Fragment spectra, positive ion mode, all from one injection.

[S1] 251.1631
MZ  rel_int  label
57.0742  3
95.0489  3
105.0706  3
112.8545  3
115.0571  3
115.9662  3
117.9610  6
121.0268  7  C7H5O2+
121.0966  5
133.0928  3
139.0378  33  C7H7O3+
140.0410  8
149.0948  5  C10H13O+
150.8987  3
150.9818  3
161.0610  5
163.1099  5  C11H15O+ (C4H8O2 lost)
167.1414  3
175.0766  4
176.0828  3
177.0894  12  C11H13O2+ (C4H10O lost)
178.0936  5
180.9214  3
190.0823  3
191.0706  3
192.0481  7
195.1005  100  C11H15O3+ (C4H8 lost)
196.1042  26
202.0408  3
207.1028  4
217.1205  7  C14H17O2+ (CH6O lost)
220.0457  4
233.1512  21  C15H21O2+ (H2O lost)
234.1543  5
235.1348  3
251.1618  30  precursor
Result: [M+H]+ of C15H22O3; best candidate, uncertain: 3,5-Di-Tert-Butyl-4-Hydroxybenzoic Acid, CC(C)(C)c1cc(C(=O)O)cc(C(C)(C)C)c1O. Class: Benzene and substituted derivatives. Confidence 0.69. It comes off at 302 s.
Possible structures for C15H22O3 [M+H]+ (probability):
  3,5-Di-Tert-Butyl-4-Hydroxybenzoic Acid, CC(C)(C)c1cc(C(=O)O)cc(C(C)(C)C)c1O, p=0.69
  none of these, p=0.31

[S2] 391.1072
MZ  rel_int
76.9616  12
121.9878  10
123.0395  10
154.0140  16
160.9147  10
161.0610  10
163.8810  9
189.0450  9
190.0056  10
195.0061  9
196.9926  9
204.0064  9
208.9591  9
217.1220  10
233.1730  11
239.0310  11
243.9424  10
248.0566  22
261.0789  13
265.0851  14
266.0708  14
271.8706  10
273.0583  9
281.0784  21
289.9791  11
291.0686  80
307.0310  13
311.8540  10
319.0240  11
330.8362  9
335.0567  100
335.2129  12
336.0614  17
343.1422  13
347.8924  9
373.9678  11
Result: Tentative formulas, best first: C17H19N4O5S+ 0.10. It comes off at 305 s.

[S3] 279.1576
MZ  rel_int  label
68.0130  3
91.0528  6  C7H7+
101.0559  6
103.0540  9  C8H7+
104.0620  5
105.0699  7  C8H9+
107.0854  20  C8H11+
108.0874  6
115.0558  5  C9H7+
115.0748  3
117.0693  4  C9H9+
118.0701  3
119.0848  100  C9H11+
120.0862  17
122.0734  3
123.0857  3
129.0708  4
133.0646  8  C9H9O+
135.0808  9  C9H11O+
149.0225  4  C8H5O3+
150.0258  3
152.0362  4
152.9690  3
156.0935  4
156.8921  3
161.0458  3
162.0235  3
169.9324  4
171.0027  3
175.0397  4
179.9254  3
196.9646  3
198.8689  5
214.9230  3
219.8466  3
251.1194  3
Result: Tentative composition C16H23O4+. Confidence 0.54. It comes off at 276 s.

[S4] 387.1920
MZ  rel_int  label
129.0657  2
147.1183  3
175.0149  100  C6H8O4P+
176.0180  7
181.0263  3
187.0138  3
193.0272  5
227.0443  9  C10H12O4P+
228.0445  3
231.0779  16  C10H16O4P+
231.1055  2
232.0824  2
275.0650  25  C11H16O6P+
276.0673  2
331.1293  56  C15H24O6P+ (C4H8 lost)
332.1300  8
333.1383  2
387.1911  4  precursor
Result: Tentative composition C19H32O6P+. Confidence 0.66. It comes off at 287 s.

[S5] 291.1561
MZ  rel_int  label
95.0464  10  C4H8NaO+
95.9789  12
105.0706  17  C8H9+
114.9763  10
115.9596  18
126.9574  10
137.0733  13
139.0390  29  C7H7O3+
141.9614  12
143.0054  10
160.0851  10
161.1316  10
177.0938  13
180.1496  10
181.0391  9
195.1005  100
196.1041  18
206.1013  12
207.9804  10
210.0006  10
213.0244  18
216.0758  14
217.1180  20  C12H18NaO2+ (C3H6O2 lost)
221.8436  10
229.9486  10
229.9697  10
230.1234  11
231.1347  10  C13H20NaO2+ (C2H4O2 lost)
233.1497  18  C13H22NaO2+ (C2H2O2 lost)
234.1543  18
251.1622  65
252.1626  18
257.1146  11
269.0821  10
285.1253  9
291.1573  59  precursor
Result: Tentative composition C15H24NaO4+. A better scan would help confirm this. Confidence 0.76. It comes off at 303 s.

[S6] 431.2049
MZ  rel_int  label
81.9722  4
91.0520  6
101.0570  4
102.0465  4
105.0685  9  C8H9+
107.0857  52  C8H11+
111.0428  9  C6H7O2+
116.8766  4
117.0683  14  C9H9+
119.0846  100  C9H11+
120.0894  9
120.1158  4
121.0259  4
129.0572  6
133.0641  43  C9H9O+
134.0673  4
135.0793  91  C9H11O+
136.0847  4
145.0971  5
146.1051  4
147.0632  9  C6H11O4+
153.0363  5
155.0403  4
161.0963  6  C11H13O+
185.0099  5
201.0587  4
217.1231  4  C14H17O2+
251.0440  4
252.7223  4
254.0956  4
259.0818  4
281.1357  10  C15H21O5+
296.1074  4
297.1927  5
317.1594  4  C15H25O7+
330.1577  5
Result: Tentative composition C24H31O7+. Confidence 0.58. It comes off at 292 s.

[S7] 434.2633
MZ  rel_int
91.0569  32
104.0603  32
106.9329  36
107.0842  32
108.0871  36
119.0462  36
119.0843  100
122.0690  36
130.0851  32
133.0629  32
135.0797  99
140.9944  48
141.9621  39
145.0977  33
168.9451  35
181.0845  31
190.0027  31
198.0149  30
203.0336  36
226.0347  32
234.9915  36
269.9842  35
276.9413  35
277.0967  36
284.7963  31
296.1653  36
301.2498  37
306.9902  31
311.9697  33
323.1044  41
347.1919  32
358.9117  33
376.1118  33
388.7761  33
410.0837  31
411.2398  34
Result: Tentative composition C21H41NO6P+. Another ion of the same compound would help confirm this. It comes off at 315 s.

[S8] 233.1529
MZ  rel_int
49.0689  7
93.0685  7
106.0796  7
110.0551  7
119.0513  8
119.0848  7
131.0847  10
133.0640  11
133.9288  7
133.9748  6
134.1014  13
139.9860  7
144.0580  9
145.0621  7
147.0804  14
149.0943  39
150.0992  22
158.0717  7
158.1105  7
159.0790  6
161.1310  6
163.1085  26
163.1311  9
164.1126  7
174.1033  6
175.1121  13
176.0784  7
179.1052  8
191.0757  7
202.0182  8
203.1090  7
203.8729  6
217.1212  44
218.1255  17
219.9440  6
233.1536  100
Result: Tentative composition C15H21O2+. It comes off at 303 s.

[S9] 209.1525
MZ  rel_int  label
44.9977  6  CHO2+
95.0851  7  C7H11+
96.0860  5
105.0664  5
109.0639  8  C7H9O+
122.8455  5
126.9663  5
134.9359  6
137.0592  6  C8H9O2+ (C5H12 lost)
139.0046  6
139.0726  6
140.8881  6
148.0839  5
149.0898  6
150.0623  5
151.1076  5
152.1122  7
153.0846  7
155.0807  5
158.0704  6
163.0853  7
164.0801  6
175.0555  7
179.1067  100  C11H15O2+ (C2H6 lost)
180.1107  11
181.8742  8
187.9151  7
189.1160  6
193.1204  25  C12H17O2+ (CH4 lost)
193.1533  6
194.1297  85
195.1350  20
196.1363  6
199.0287  6
206.0356  6
209.1526  86  precursor
Result: Tentative composition C13H21O2+. Confidence 0.80. It comes off at 257 s.

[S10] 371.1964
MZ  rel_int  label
99.0527  7
105.0664  6  C3H9N2O2+
114.0794  8
114.9547  6
120.9820  6
133.0628  8  C9H9O+
147.0508  6
148.9296  7
159.0219  17
161.1305  8  C12H17+
166.9430  7
194.9428  23
198.0456  8
202.0434  7
204.9413  8
211.0486  8  C12H7N2O2+
212.9480  7
215.0395  6
215.0817  76  C12H11N2O2+
216.0852  16
229.9173  14
235.1205  17  C16H15N2+
235.7904  7
237.1038  13  C15H13N2O+
239.1753  9  C13H23N2O2+
250.0871  7
253.1326  20  C16H17N2O+
253.9274  6
255.1202  13
259.1263  7
271.1448  100  C16H19N2O2+
272.1485  16
276.9855  7
308.9874  7
313.9444  7
371.1976  81  precursor
Result: Tentative composition C21H27N2O4+. A better scan would help confirm this. Confidence 0.83. It comes off at 253 s.

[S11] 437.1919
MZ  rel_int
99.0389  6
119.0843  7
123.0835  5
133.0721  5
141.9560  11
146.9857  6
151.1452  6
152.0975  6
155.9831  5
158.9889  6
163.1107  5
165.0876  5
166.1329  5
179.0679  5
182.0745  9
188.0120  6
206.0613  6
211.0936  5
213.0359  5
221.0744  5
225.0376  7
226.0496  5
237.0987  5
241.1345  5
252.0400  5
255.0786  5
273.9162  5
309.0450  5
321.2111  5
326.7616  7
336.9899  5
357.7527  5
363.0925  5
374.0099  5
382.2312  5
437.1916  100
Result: Tentative composition C24H30NaO6+. A better scan would help confirm this. It comes off at 276 s.

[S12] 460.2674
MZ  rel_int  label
60.0079  2
91.0545  4
98.9757  2
99.0435  3
104.0584  4
105.0713  2
107.0854  17  C8H11+
108.0899  4
117.0681  3
119.0856  100  C9H11+
120.0886  17
123.0836  2
129.0533  6  C6H9O3+
130.0695  2
133.0633  5  C9H9O+
135.0805  58  C9H11O+
136.0839  8
137.0865  2
142.1013  2
147.0656  3
166.0511  2
169.0512  3
180.0483  2
197.9731  3
262.0370  2
263.1450  2
281.1373  8  C15H21O5+
286.7926  2
308.1373  2
347.2096  2
361.7948  2
396.8130  2
415.2102  4  C24H31O6+ (C2H7N lost)
Result: Composition C26H38NO6+; not identified further. A better scan would help confirm this. Confidence 0.96. It comes off at 294 s.

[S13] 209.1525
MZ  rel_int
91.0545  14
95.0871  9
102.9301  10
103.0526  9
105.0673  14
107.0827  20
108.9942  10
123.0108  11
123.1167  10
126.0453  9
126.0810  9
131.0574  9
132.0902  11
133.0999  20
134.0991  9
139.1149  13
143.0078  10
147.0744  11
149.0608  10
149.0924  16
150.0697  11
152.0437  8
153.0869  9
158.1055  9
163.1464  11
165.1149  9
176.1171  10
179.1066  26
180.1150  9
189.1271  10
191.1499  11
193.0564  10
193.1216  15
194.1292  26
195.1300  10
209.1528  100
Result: Tentative composition C13H21O2+. It comes off at 301 s.

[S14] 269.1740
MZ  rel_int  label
95.0841  13  C7H11+
105.0034  14
107.0847  48  C8H11+
108.0900  17
109.0999  67  C8H13+
111.0795  38  C7H11O+
119.0863  36  C9H11+
121.1015  23  C9H13+
123.1132  19
125.0948  33  C8H13O+
133.0984  14
134.1149  14
135.0794  74  C9H11O+
135.1175  15  C10H15+
137.0941  41  C9H13O+
139.0749  80  C8H11O2+
140.0766  17
141.0393  12
143.0863  16  C11H11+
149.1320  100  C11H17+
151.1463  94  C11H19+
152.1527  19
153.0933  18
158.1086  16
167.1422  90  C11H19O+
168.1491  22
173.1321  19  C13H17+ (C2H8O4 lost)
175.1498  30  C13H19+ (C2H6O4 lost)
191.1436  15  C13H19O+ (C2H6O3 lost)
192.1525  12
193.1595  14  C13H21O+ (C2H4O3 lost)
195.1001  18  C11H15O3+ (C4H10O lost)
195.1366  73  C12H19O2+ (C3H6O2 lost)
196.1403  19
217.9645  13
254.8978  14
Result: C15H25O4+; most likely C15H24O4 as [M+H]+. No structure assigned. Confidence 0.72. It comes off at 302 s.

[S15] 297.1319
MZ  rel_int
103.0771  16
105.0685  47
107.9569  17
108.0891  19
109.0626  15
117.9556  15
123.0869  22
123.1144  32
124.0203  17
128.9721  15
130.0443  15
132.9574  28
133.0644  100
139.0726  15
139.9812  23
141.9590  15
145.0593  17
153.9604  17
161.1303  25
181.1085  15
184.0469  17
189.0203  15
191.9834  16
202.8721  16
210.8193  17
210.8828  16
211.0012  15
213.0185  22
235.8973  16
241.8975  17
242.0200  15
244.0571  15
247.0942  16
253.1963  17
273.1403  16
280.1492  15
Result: Tentative composition C15H21O6+. A better scan would help confirm this. Much of the strong signal is not assigned to this ion. It comes off at 257 s.

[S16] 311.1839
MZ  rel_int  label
107.0829  10
109.0274  11  C6H5O2+
109.0626  7
111.0473  7
117.0678  6  C9H9+
123.0808  11  C8H11O+
133.0641  10  C9H9O+
134.9659  6
136.0117  6
137.0941  11  C9H13O+
144.9610  7
145.0993  7  C11H13+
146.1074  8
149.0957  7  C10H13O+
153.0542  41  C8H9O3+
163.0366  11
163.1135  8
169.9308  7
174.9029  7
175.1080  7
181.0550  9
181.1275  11
191.0123  6
191.1057  22  C12H15O2+
192.1072  14
195.0970  11
209.1167  100  C12H17O3+
210.1193  37
211.1224  15
221.0447  7
237.1089  24  C13H17O4+ (C4H10O lost)
270.2308  7
284.9102  7
293.1795  9
309.1391  6
309.2405  6
Result: C17H27O5+; most likely C17H26O5 as [M+H]+. No structure assigned. A better scan would help confirm this. Confidence 0.84. It comes off at 264 s.

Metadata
Sample origin: Homo sapiens
Instrument: maXis
Preparation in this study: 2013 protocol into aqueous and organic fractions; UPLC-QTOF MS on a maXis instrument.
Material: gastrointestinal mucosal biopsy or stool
Method: organic extract, maXis
Project: Human dataset
